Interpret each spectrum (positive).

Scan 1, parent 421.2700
57.0703:5[C4H9+] 71.0858:4 89.0599:6 95.0857:3 98.9843:32[H4O4P+] 133.0860:4 155.0106:81[C3H8O5P+] 183.0420:100[C5H12O5P+] 331.1723:5 379.1576:4
Best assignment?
Best ion formula, uncertain: C21H42O6P+. Eluted at 7.3 min.

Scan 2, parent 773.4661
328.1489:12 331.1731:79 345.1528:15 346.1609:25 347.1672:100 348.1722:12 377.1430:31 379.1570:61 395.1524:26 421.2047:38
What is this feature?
Not annotated. Eluted at 7.3 min.

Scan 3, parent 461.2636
81.0703:8[C6H9+] 130.1236:5 148.9977:44[C2H7NaO4P+] 176.9929:5[C3H7NaO5P+] 198.9899:7 313.2744:23[C19H37O3+] 353.2666:7[C19H38NaO4+] 387.1874:5 419.1091:5 461.2664:100[C21H43NaO7P+ (precursor)]
Which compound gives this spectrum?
Ion C21H43NaO7P+, likely [M+Na]+ of C21H43O7P; structure open. Eluted at 7.3 min.
Candidates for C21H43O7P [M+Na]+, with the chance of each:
- CCCCCCCCCCCCCCCC(=O)OCC(O)COP(=O)(OC)OC, p=54%
- CCCCCCCCCCCCCCCC(=O)OCC(O)COP(=O)(O)OCC, p=22%
- something else, p=24%

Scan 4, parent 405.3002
67.0547:26[C5H7+] 81.0701:40[C6H9+] 95.0856:40[C7H11+] 119.0854:30[C9H11+] 121.1013:33[C9H13+] 133.1013:28[C10H13+] 313.2527:55[C22H33O+] 331.1729:78 332.1746:44 405.3000:100[C25H41O4+ (precursor)]
What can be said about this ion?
Ion formula C25H41O4+; adduct and structure open. Eluted at 7.3 min.

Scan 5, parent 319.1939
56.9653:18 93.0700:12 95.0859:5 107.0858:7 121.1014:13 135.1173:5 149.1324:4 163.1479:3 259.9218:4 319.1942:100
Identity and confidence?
Small ions: 163.1479 C12H19+, 149.1324 C11H17+, 135.1173 C10H15+, 121.1014 C9H13+, 107.0858 C8H11+, 95.0859 C7H11+, 93.0700 C7H9+. Eluted at 7.4 min.

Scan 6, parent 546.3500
86.0966:25[C5H12N+] 95.0855:8[C7H11+] 104.1071:100[C5H14NO+] 149.0124:10 184.0728:45 197.1187:10 319.1941:9 374.2566:9 487.2792:35[C23H45NaO7P+] 546.3556:11[C26H54NNaO7P+ (precursor)]
Which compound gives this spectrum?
Best ion formula, uncertain: C26H54NNaO7P+. Eluted at 7.4 min.

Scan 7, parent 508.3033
57.0702:4[C4H9+] 86.0966:6[C5H12N+] 88.0395:100[C3H6NO2+] 98.9840:6[H4O4P+] 104.1073:22[C5H14NO+] 155.0105:25[C3H8O5P+] 155.0697:4[C8H11O3+] 184.0741:4 276.1963:4[C17H26NO2+] 442.1492:4
Annotation?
Best ion formula, uncertain: C24H47NO8P+. Eluted at 7.4 min.

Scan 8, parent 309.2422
67.0546:36[C5H7+] 69.0703:24[C5H9+] 81.0701:36[C6H9+] 93.0701:40[C7H9+] 95.0492:37[C6H7O+] 95.0856:25[C7H11+] 107.0858:34[C8H11+] 151.1120:63[C10H15O+] 179.1433:24[C12H19O+] 277.2163:100[C18H29O2+]
Which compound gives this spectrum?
Probably FA 18:3;O methyl ester, C19H32O3, as [M+H]+. Eluted at 7.4 min.

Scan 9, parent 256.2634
57.0704:5[C4H9+] 69.0702:1[C5H9+] 71.0859:1[C5H11+] 74.0604:2[C3H8NO+] 88.0756:11[C4H10NO+] 102.0914:7[C5H12NO+] 116.1070:2[C6H14NO+] 140.0682:13 172.1700:1[C10H22NO+] 256.2637:100[C16H34NO+ (precursor)]
Which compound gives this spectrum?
Palmitamide, CCCCCCCCCCCCCCCC(N)=O or a close isomer (C16H33NO, [M+H]+). Likely class: Fatty Acyls. Eluted at 7.5 min.
Candidates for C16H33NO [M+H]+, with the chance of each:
- Palmitamide, CCCCCCCCCCCCCCCC(N)=O, p=93%
- something else, p=7%

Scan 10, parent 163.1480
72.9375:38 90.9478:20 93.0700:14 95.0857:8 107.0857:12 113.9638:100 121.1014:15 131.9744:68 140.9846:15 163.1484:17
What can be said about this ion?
Ion formula C12H19+; adduct and structure open. This scan alone may not settle the call. Much of the strong signal is not assigned to this ion. Eluted at 7.5 min.

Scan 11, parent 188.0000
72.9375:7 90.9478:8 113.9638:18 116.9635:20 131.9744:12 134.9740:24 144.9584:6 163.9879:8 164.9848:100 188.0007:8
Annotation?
Reads as inorganic or metal-containing ion. Eluted at 7.5 min.

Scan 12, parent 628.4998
89.0599:100[C4H9O2+] 107.0696:5[C4H11O3+] 133.0861:75[C6H13O3+] 177.1124:31[C8H17O4+] 219.2474:6 264.2701:19[C18H34N+] 269.7734:5 415.2545:20[C18H39O10+] 537.7713:7 567.7917:5
What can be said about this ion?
Tentatively CCCCCCCCCCCCCCOCCOCCOCCOCCOCCOCCOCCOCCOCCO or a related isomer (C32H66O10, [M+NH4]+). Likely class: Organooxygen compounds. Eluted at 7.6 min.
Candidates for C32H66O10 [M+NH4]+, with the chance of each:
- CCCCCCCCCCCCCCOCCOCCOCCOCCOCCOCCOCCOCCOCCO, p=64%
- something else, p=36%

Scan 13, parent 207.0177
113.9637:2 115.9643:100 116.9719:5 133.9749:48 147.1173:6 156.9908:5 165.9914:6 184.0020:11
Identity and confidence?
Reads as inorganic or metal-containing ion. This scan alone may not settle the call. Eluted at 7.6 min.

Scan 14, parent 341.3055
57.0339:10[C3H5O+] 57.0703:42[C4H9+] 69.0702:9[C5H9+] 71.0861:16[C5H11+] 81.0700:10[C6H9+] 83.0860:10[C6H11+] 85.1015:17[C6H13+] 95.0856:17[C7H11+] 109.1017:8[C8H13+] 341.3043:100[C21H41O3+ (precursor)]
What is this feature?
Probably MG 18:0, C21H42O4, as [M+H-H2O]+. Eluted at 7.6 min.

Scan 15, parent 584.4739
89.0599:100[C4H9O2+] 91.9258:3 92.0890:2 100.1378:2 133.0862:60[C6H13O3+] 177.1122:15[C8H17O4+] 371.2279:19[C16H35O9+] 545.0815:3
What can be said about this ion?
Tentatively CCCCCCCCCCCCCCOCCOCCOCCOCCOCCOCCOCCOCCO or a related isomer (C30H62O9, [M+NH4]+). Eluted at 7.6 min.
Candidates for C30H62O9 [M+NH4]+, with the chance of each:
- CCCCCCCCCCCCCCOCCOCCOCCOCCOCCOCCOCCOCCO, p=60%
- something else, p=40%

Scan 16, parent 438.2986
84.0808:7[C5H10N+] 113.0000:9[CH6O4P+] 266.2847:100[C18H36N+] 267.2896:7 284.2944:47[C18H38NO+] 319.1951:53 337.2048:79 393.2336:6 420.2873:15[C21H43NO5P+] 438.2990:22[C21H45NO6P+ (precursor)]
What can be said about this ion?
Probably LPE O-16:1, C21H44NO6P, as [M+H]+. Eluted at 7.6 min.

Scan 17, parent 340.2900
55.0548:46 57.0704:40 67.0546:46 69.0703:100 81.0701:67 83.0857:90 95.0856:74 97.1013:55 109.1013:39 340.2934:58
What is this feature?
Small ions: 109.1013 C8H13+, 97.1013 C7H13+, 95.0856 C7H11+, 83.0857 C6H11+, 81.0701 C6H9+, 69.0703 C5H9+, 67.0546 C5H7+, 57.0704 C4H9+, 55.0548 C4H7+. Eluted at 7.6 min.

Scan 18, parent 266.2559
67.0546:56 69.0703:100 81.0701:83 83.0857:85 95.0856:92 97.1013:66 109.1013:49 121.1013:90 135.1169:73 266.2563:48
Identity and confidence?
A weak lead: FA 18:1, C18H34O2, [M+H-H2O]+. What was isolated is the M+1 isotope of that ion. Eluted at 7.6 min.

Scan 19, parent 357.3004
67.0546:43[C5H7+] 69.0703:69[C5H9+] 81.0701:67[C6H9+] 83.0858:65[C6H11+] 95.0856:75[C7H11+] 97.1013:51[C7H13+] 109.1013:44[C8H13+] 121.1013:100[C9H13+] 135.1169:76[C10H15+] 247.2423:47[C18H31+]
Identity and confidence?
A weak lead: MG 18:1, C21H40O4, [M+H]+. Eluted at 7.7 min.

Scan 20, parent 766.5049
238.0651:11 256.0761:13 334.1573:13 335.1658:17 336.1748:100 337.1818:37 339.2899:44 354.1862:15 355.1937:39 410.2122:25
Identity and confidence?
Unknown. Eluted at 7.7 min.

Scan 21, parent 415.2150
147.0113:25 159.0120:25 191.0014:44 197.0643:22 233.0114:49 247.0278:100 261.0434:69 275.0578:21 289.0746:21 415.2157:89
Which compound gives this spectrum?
Likely calcium adduct ion: CaC15H39N2O6S+. Eluted at 7.7 min.

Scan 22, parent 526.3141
57.0705:16[C4H9+] 71.0860:17[C5H11+] 85.1014:13[C6H13+] 88.0395:62[C3H6NO2+] 95.0856:13[C7H11+] 98.9842:13[H4O4P+] 106.0501:36[C3H8NO3+] 155.0106:35[C3H8O5P+] 184.0736:20[C5H15NO4P+] 341.3056:100[C21H41O3+]
Best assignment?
A weak lead: LPS 18:0, C24H48NO9P, [M+H]+. Eluted at 7.7 min.

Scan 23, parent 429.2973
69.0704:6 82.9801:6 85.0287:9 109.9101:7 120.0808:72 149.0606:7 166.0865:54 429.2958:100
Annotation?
Candidate ion formulas, none certain: C22H41N2O6+ (82% of fragment height). Small ions: 120.0808 C8H10N+, 85.0287 C4H5O2+, 69.0704 C5H9+. Eluted at 7.7 min.

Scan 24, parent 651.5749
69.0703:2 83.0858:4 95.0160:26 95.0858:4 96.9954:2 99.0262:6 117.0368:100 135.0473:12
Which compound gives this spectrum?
Candidate ion formulas, none certain: C41H79O3S+ (84% of fragment height). Eluted at 7.8 min.

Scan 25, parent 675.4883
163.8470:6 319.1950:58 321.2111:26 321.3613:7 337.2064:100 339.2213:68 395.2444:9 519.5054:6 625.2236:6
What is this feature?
Candidate ion formulas, none certain: C37H73O6P2+ (83% of fragment height). If right, neutral C37H72O6P2, [M+H]+. Under C37H73O6P2+: fragments: 339.2213 C16H37O3P2+, 337.2064 C16H35O3P2+. Eluted at 7.8 min.

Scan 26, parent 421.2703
98.9844:38[H4O4P+] 155.0104:95[C3H8O5P+] 183.0420:100[C5H12O5P+] 194.0260:5 196.0748:5
What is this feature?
Best ion formula, uncertain: C21H42O6P+. This scan alone may not settle the call. Eluted at 7.8 min.
Candidates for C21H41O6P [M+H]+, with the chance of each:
- CPA(18:0/0:0), CCCCCCCCCCCCCCCCCC(=O)OCC1COP(=O)(O)O1, p=26%
- something else, p=74%

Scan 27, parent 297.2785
57.0705:64[C4H9+] 69.0703:100[C5H9+] 81.0702:78[C6H9+] 83.0858:97[C6H11+] 95.0856:66[C7H11+] 97.1014:86[C7H13+] 121.1014:65[C9H13+] 135.1170:68[C10H15+] 247.2425:86[C18H31+] 265.2528:68[C18H33O+]
Which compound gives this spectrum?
A weak lead: FA 18:1 methyl ester, C19H36O2, [M+H]+. Eluted at 7.8 min.

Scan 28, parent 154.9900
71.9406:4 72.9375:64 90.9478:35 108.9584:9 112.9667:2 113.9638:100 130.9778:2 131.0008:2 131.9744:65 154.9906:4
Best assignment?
Reads as inorganic or metal-containing ion. Eluted at 7.9 min.

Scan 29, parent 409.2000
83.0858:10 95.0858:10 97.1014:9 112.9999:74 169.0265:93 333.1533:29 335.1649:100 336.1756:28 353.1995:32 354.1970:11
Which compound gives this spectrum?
Small ions: 97.1014 C7H13+, 95.0858 C7H11+, 83.0858 C6H11+. Eluted at 7.9 min.

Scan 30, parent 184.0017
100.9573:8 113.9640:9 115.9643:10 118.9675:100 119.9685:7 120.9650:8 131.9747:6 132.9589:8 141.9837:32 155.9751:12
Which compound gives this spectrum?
Reads as inorganic or metal-containing ion. Eluted at 7.9 min.

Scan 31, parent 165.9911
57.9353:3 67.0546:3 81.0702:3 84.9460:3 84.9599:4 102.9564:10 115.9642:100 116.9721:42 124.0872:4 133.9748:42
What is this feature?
Reads as inorganic or metal-containing ion. Eluted at 7.9 min.

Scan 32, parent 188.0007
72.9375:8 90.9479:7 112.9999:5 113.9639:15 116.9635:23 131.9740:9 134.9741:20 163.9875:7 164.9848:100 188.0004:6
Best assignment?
Reads as inorganic or metal-containing ion. Eluted at 8.0 min.

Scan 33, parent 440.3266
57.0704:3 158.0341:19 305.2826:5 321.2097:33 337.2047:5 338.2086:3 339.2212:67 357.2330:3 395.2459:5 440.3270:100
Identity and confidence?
Candidate ion formulas, none certain: C27H42N3O2+ (64% of fragment height). Eluted at 8.0 min.

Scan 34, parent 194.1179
58.0657:19[C3H8N+] 107.0493:3[C7H7O+] 111.9684:1 112.9670:2 129.9793:1 135.0443:61[C8H7O2+] 194.1178:100[C11H16NO2+ (precursor)]
Which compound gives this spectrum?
Tentatively (4-carboxyphenyl)methyl-trimethylazanium, C[N+](C)(C)Cc1ccc(C(=O)O)cc1 (C11H16NO2, [M]+). Eluted at 8.1 min.
Candidates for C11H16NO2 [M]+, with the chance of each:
- (4-carboxyphenyl)methyl-trimethylazanium, C[N+](C)(C)Cc1ccc(C(=O)O)cc1, p=58%
- (3-carboxyphenyl)methyl-trimethylazanium, C[N+](C)(C)Cc1cccc(C(=O)O)c1, p=6%
- something else, p=36%

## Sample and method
Sample origin: Mus musculus
Instrument: Q Exactive
Study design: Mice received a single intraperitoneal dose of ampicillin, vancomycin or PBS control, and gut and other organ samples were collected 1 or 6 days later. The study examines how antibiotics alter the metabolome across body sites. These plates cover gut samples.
Extract: methanol-water (1:1)
Method: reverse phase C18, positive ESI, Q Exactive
Study: ABX 3D Mouse Plates 1-16
Keywords: 3DMouse
